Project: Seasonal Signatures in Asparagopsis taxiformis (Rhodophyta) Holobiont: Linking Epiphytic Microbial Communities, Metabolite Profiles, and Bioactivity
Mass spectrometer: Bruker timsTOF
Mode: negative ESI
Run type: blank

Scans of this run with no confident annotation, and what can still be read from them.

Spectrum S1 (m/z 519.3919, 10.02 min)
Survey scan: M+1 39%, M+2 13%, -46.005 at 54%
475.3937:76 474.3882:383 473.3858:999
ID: Tentative composition C28H55O8-.
Peak formulas, by exact mass: 473.3858 = C27H53O6-

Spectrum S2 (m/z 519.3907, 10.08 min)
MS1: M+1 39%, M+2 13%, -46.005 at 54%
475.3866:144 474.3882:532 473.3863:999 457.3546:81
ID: Tentative composition C28H55O8-.
Peak formulas, by exact mass: 473.3863 = C27H53O6-; 457.3546 = C26H49O6-

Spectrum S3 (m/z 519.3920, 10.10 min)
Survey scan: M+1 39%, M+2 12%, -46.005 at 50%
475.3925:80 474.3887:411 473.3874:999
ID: Composition C28H55O8-; not identified further. A better scan would help confirm this.

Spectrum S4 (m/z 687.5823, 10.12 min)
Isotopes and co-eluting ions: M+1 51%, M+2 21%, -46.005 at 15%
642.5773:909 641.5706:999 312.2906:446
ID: Likely inorganic or metal-containing ion. A better scan would help confirm this.

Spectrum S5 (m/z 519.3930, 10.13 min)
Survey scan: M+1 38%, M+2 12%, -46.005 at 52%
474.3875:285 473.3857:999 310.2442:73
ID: Composition C28H55O8-; not identified further. A better scan would help confirm this.
Peak formulas, by exact mass: 473.3857 = C27H53O6-

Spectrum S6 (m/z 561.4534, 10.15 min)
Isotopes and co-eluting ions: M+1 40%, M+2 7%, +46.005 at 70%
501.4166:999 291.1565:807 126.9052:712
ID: Tentative composition C35H61O5-. Another ion of the same compound would help confirm this. Much of the strong signal is not assigned to this ion.

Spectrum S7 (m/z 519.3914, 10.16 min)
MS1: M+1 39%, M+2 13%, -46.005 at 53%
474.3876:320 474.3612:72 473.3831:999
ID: Tentative composition C28H55O8-.
Peak formulas, by exact mass: 473.3831 = C27H53O6-

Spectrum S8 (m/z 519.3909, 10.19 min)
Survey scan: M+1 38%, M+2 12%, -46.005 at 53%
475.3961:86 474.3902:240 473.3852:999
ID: Tentative composition C28H55O8-.
Peak formulas, by exact mass: 473.3852 = C27H53O6-
